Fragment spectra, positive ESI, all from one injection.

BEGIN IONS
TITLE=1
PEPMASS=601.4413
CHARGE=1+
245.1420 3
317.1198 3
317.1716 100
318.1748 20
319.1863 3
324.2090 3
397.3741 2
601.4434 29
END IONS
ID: Likely formula C35H62O6 ([M+Na]+, ion C35H62NaO6+). Another ion of the same compound would help confirm this. (p = 0.88). RT 374 s.

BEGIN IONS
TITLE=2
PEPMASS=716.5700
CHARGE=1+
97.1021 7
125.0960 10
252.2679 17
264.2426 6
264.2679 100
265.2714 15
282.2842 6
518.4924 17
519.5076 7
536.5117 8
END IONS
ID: Peaks explained: 264.2679 C18H34N+, 252.2679 C17H34N+. Probably HexCer 34:1;O3, C40H77NO9, as [M+H]+. (p = 0.70). RT 374 s.

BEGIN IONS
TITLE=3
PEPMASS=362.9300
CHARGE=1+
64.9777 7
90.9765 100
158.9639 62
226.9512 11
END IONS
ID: Reads as salt cluster ion (C2H9O10SNa6+). (p = 0.97). RT 374 s.

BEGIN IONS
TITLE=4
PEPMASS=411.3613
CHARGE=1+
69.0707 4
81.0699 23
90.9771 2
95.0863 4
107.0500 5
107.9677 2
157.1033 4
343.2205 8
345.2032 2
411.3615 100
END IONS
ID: Peaks explained: 107.0500 C7H7O+, 95.0863 C7H11+, 81.0699 C6H9+, 69.0707 C5H9+. Likely formula C29H46O ([M+H]+, ion C29H47O+). (p = 0.81). RT 375 s.
Possible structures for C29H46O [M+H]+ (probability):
- Stigmasta-3,5-dien-7-one, CCC(CCC(C)C1CCC2C3C(=O)C=C4C=CCCC4(C)C3CCC12C)C(C)C, p=0.53
- Stigmasta-4,6-dien-3-one, CCC(CCC(C)C1CCC2C3C=CC4=CC(=O)CCC4(C)C3CCC12C)C(C)C, p=0.06
- CCC(CCC(C)C1CCC2C3CC(=O)C4=CC=CCC4(C)C3CCC12C)C(C)C, p=0.05
- none of these, p=0.36

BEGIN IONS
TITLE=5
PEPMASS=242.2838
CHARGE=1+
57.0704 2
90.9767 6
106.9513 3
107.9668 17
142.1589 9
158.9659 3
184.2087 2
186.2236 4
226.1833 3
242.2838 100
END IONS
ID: Ion formula C16H36N+; adduct and structure open. A better scan would help confirm this. RT 375 s.

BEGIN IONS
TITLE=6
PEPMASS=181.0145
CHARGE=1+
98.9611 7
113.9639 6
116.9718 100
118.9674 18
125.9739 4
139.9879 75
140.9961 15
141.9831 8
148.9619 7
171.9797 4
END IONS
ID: Likely inorganic or metal-containing ion. (p = 0.80). RT 376 s.

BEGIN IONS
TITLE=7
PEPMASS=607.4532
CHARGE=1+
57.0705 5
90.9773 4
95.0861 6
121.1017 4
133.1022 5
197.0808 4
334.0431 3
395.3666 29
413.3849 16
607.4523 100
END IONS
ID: Tentative composition C31H63N2O9+. Another ion of the same compound would help confirm this. (p = 0.59). RT 377 s.

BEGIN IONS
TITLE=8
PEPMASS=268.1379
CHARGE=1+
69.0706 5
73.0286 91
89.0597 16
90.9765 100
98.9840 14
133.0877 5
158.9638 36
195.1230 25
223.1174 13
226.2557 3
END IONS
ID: Neutral losses: CH3NO to 223.1174. Tentative composition C10H22NO7+. A better scan would help confirm this. RT 379 s.

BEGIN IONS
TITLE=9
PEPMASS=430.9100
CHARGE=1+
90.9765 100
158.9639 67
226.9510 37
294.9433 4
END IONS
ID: Likely inorganic or metal-containing ion. (p = 0.80). RT 379 s.

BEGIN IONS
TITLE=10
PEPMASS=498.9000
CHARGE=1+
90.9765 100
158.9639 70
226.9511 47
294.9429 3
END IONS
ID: Reads as salt cluster ion (C7H3O10F6Na6+). (p = 0.96). RT 379 s.

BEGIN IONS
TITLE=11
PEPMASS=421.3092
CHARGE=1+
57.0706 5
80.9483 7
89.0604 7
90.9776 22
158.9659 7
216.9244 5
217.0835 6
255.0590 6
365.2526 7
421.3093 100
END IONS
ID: By mass alone: 89.0604 C4H9O2+, 57.0706 C4H9+. Often a marker: 89.0604 (polyethylene glycol unit); isomers are possible. Formula: undetermined. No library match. RT 379 s.

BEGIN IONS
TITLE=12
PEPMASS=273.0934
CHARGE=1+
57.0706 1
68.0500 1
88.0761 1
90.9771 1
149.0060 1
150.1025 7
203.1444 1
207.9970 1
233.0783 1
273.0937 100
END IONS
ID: Tentative composition C10H18NaO7+. Another ion of the same compound would help confirm this. (p = 0.61). RT 380 s.

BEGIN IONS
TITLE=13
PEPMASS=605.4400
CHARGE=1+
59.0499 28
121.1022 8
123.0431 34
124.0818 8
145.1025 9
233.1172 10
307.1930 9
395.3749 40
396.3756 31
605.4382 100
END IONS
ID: Tentative composition C36H61O7+. A better scan would help confirm this. (p = 0.63). RT 380 s.

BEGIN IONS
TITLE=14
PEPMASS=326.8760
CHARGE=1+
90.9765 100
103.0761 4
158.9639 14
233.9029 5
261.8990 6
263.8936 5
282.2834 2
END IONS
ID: Reads as salt cluster ion (C2H6O6Cl2Na4K+). (p = 0.97). RT 380 s.

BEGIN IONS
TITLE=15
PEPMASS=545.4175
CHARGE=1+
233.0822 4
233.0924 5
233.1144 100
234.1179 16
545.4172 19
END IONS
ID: Tentative composition C32H58NaO5+. A better scan would help confirm this. (p = 0.68). RT 381 s.

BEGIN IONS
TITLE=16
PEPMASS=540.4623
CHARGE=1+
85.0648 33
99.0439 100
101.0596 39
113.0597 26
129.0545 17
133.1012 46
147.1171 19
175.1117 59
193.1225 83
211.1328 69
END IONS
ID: Assigned ions: 211.1328 C12H19O3+, 193.1225 C12H17O2+, 99.0439 C5H7O2+. Tentative composition C32H62NO5+. (p = 0.58). RT 381 s.

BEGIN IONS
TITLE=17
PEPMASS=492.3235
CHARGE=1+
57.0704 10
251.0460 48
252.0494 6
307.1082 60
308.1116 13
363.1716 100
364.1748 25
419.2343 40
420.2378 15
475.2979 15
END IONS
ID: Neutral losses: NH3 to 475.2979. Main product ions: 363.1716 C20H28O4P+, 307.1082 C16H20O4P+, 251.0460 C12H12O4P+. Tentatively bis(2,4-ditert-butylphenyl) hydrogen phosphate, CC(C)(C)c1ccc(OP(=O)(O)Oc2ccc(C(C)(C)C)cc2C(C)(C)C)c(C(C)(C)C)c1 (C28H43O4P, [M+NH4]+). Class: Organic phosphoric acids and derivatives. (p = 0.64). RT 382 s.
Possible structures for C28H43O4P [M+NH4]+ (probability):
- bis(2,4-ditert-butylphenyl) hydrogen phosphate, CC(C)(C)c1ccc(OP(=O)(O)Oc2ccc(C(C)(C)C)cc2C(C)(C)C)c(C(C)(C)C)c1, p=0.64
- bis(2,6-ditert-butylphenyl) hydrogen phosphate, CC(C)(C)c1cccc(C(C)(C)C)c1OP(=O)(O)Oc1c(C(C)(C)C)cccc1C(C)(C)C, p=0.04
- bis(3,5-ditert-butylphenyl) hydrogen phosphate, CC(C)(C)c1cc(OP(=O)(O)Oc2cc(C(C)(C)C)cc(C(C)(C)C)c2)cc(C(C)(C)C)c1, p=0.03
- none of these, p=0.29

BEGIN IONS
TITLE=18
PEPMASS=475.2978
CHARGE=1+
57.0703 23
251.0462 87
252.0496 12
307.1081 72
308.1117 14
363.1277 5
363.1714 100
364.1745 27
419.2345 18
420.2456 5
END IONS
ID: Neutral losses: C4H8 to 419.2345. Likely formula C28H43O4P ([M+H]+, ion C28H44O4P+). (p = 0.90). RT 383 s.
Possible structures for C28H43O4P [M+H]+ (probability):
- bis(2,4-ditert-butylphenyl) hydrogen phosphate, CC(C)(C)c1ccc(OP(=O)(O)Oc2ccc(C(C)(C)C)cc2C(C)(C)C)c(C(C)(C)C)c1, p=0.30
- bis(2,6-ditert-butylphenyl) hydrogen phosphate, CC(C)(C)c1cccc(C(C)(C)C)c1OP(=O)(O)Oc1c(C(C)(C)C)cccc1C(C)(C)C, p=0.07
- CC(C)(C)CC(C)(C)c1ccc(OP(=O)(O)Oc2ccc(C(C)(C)CC(C)(C)C)cc2)cc1, p=0.04
- bis(3,5-ditert-butylphenyl) hydrogen phosphate, CC(C)(C)c1cc(OP(=O)(O)Oc2cc(C(C)(C)C)cc(C(C)(C)C)c2)cc(C(C)(C)C)c1, p=0.03
- none of these, p=0.56

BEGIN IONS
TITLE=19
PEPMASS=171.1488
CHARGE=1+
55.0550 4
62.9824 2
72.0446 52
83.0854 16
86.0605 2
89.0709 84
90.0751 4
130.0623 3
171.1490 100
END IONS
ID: Assigned ions: 89.0709 C3H9N2O+, 83.0854 C6H11+, 72.0446 C3H6NO+, 55.0550 C4H7+. Likely formula C9H18N2O ([M+H]+, ion C9H19N2O+). (p = 0.89). RT 383 s.
Possible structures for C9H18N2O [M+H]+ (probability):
- 3-Cyclohexyl-1,1-dimethylurea, CN(C)C(=O)NC1CCCCC1, p=0.28
- none of these, p=0.72

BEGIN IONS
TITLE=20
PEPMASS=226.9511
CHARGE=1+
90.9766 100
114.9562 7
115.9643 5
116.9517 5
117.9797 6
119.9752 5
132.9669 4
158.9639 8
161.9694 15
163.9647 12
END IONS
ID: Likely inorganic or metal-containing ion. (p = 0.80). RT 384 s.

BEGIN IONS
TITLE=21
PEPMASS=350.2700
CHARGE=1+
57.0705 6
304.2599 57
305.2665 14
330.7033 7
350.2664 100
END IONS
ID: Tentative composition C21H36NO3+. RT 386 s.

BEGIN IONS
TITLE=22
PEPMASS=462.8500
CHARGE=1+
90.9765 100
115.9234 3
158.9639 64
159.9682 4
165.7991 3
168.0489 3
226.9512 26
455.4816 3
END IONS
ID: Reads as salt cluster ion (C4H8O10Cl2Na6K+). (p = 0.87). RT 386 s.

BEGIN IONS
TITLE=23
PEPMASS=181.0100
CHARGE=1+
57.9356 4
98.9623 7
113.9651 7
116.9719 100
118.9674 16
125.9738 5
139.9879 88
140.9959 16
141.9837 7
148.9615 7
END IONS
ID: Likely inorganic or metal-containing ion. A better scan would help confirm this. (p = 0.73). RT 387 s.

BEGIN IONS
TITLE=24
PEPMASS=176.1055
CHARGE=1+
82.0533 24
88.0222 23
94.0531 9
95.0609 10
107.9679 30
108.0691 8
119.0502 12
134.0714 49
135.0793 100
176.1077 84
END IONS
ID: Assigned ions: 135.0793 C9H11O+, 119.0502 C8H7O+. Tentative composition C11H14NO+. (p = 0.86). RT 389 s.

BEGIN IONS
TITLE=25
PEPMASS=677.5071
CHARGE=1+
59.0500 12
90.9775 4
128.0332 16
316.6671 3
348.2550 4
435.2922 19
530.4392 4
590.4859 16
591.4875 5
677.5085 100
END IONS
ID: [M+Na]+ of C37H70N2O7; a weak lead is CCCC(C)CCCCCCCCCC(CC(=O)NCC(=O)NC(CO)C(=O)O)OC(=O)CCCCCCCCCCCC(C)C or something close to it. Another ion of the same compound would help confirm this. (p = 0.52). RT 389 s.

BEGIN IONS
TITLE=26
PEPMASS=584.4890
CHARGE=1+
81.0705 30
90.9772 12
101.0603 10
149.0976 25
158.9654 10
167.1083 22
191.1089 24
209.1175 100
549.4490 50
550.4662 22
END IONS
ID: By mass alone: 101.0603 C5H9O2+, 81.0705 C6H9+. Formula: undetermined. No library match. RT 390 s.

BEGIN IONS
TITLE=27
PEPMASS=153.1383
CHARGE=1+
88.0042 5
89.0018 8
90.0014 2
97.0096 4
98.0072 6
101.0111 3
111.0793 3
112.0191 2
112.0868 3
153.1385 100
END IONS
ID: Ion formula C9H17N2+; adduct and structure open. Another ion of the same compound would help confirm this. RT 392 s.

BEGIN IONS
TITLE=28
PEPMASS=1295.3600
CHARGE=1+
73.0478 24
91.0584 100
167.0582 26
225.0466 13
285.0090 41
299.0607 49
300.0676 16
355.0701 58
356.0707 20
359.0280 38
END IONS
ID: Likely siloxane background ion. (p = 0.95). RT 394 s.

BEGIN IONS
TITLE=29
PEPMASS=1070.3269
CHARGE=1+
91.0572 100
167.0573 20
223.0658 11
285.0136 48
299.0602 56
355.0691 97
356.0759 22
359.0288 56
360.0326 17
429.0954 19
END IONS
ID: Likely siloxane background ion. (p = 0.95). RT 394 s.

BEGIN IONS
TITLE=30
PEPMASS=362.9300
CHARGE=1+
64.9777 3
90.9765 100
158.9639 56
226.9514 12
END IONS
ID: Reads as salt cluster ion (C2H9O10SNa6+). (p = 0.97). RT 395 s.

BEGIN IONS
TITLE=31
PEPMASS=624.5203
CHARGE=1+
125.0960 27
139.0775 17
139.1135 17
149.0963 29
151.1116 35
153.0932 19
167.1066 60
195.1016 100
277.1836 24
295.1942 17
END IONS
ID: Main product ions: 195.1016 C11H15O3+, 167.1066 C10H15O2+, 151.1116 C10H15O+. Tentative composition C37H70NO6+. (p = 0.52). RT 395 s.

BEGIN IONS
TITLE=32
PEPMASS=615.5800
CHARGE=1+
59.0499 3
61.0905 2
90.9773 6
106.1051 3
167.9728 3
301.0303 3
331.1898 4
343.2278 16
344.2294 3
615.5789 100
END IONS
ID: Ion formula C38H76N2NaO2+; adduct and structure open. Another ion of the same compound would help confirm this. RT 396 s.

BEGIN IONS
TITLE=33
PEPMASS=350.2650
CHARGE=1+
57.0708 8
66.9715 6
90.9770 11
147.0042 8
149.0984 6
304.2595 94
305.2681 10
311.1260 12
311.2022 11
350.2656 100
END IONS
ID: Neutral losses: CH2O2 to 304.2595. By mass alone: 57.0708 C4H9+. Formula: undetermined. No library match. RT 397 s.

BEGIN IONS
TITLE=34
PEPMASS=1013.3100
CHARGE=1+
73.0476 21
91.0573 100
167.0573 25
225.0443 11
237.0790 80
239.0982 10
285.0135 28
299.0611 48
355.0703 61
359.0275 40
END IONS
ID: Likely siloxane background ion. (p = 0.95). RT 398 s.

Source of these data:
Organism or sample type: Homo sapiens
Instrument: Q Exactive
Preparation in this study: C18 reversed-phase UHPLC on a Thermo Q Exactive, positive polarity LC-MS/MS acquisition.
Method: C18 RP-UHPLC, positive mode, Q Exactive
Material: feces
Project: ONR HumanStudy
